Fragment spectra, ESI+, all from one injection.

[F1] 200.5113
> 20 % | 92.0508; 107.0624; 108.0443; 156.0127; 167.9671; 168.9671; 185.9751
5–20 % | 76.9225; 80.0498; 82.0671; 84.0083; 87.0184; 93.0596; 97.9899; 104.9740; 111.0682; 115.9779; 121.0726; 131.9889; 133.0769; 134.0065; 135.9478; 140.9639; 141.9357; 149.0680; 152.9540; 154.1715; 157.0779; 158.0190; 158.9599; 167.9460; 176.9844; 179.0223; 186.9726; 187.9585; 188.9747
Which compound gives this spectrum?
Formula: undetermined. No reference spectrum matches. Retention 173 s.

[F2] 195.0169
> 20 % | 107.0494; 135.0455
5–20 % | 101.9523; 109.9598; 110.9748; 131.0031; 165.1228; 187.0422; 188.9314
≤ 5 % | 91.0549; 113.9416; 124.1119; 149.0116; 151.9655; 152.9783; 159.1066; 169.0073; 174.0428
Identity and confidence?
Formula: undetermined. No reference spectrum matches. Retention 180 s.

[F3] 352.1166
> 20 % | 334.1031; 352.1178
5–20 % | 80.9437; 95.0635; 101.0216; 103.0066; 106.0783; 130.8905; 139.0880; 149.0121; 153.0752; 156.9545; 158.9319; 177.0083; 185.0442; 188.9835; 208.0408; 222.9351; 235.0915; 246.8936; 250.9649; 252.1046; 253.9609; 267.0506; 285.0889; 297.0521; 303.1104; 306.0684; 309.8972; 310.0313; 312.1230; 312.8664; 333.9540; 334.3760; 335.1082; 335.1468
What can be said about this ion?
Best ion formula, uncertain: C18H19NNaO5+. Another ion of the same compound would help confirm this. Retention 240 s.

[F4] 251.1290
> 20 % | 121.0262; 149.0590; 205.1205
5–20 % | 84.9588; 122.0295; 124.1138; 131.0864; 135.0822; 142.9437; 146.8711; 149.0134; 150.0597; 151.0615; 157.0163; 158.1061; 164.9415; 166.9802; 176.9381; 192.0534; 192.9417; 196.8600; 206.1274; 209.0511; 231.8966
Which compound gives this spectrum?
Best ion formula, uncertain: C14H19O4+. This scan alone may not settle the call. Retention 260 s.

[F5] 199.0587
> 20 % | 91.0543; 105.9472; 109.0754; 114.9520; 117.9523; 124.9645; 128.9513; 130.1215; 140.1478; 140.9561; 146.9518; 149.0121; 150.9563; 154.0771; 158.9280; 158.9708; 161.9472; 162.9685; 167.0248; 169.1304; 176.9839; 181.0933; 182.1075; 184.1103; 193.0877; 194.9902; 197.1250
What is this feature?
By mass alone: 91.0543 C7H7+. Commonly read as 91.0543 (benzyl or tropylium), though other structures fit. Formula: undetermined. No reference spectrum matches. Retention 291 s.

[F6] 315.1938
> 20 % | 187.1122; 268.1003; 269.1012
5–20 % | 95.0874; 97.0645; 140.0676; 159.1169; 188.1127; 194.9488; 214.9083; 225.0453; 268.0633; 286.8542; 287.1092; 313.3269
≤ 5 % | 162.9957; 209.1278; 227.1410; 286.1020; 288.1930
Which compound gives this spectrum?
Best ion formula, uncertain: C20H27O3+. This scan alone may not settle the call. Much of the strong signal is not assigned to this ion. Retention 368 s.

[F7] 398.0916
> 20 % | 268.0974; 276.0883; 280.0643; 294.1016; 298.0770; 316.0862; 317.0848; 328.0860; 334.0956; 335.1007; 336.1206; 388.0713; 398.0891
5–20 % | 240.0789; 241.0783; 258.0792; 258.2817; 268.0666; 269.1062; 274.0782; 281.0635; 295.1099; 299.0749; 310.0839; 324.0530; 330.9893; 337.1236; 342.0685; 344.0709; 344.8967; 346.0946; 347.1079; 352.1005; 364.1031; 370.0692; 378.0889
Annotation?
Formula: undetermined. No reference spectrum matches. Retention 324 s.

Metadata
MS platform: maXis
Preparation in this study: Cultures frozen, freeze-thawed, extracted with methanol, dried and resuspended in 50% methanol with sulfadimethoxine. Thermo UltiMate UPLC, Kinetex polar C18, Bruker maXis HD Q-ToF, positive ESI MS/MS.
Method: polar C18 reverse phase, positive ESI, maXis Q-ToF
Run type: pooled QC
Title: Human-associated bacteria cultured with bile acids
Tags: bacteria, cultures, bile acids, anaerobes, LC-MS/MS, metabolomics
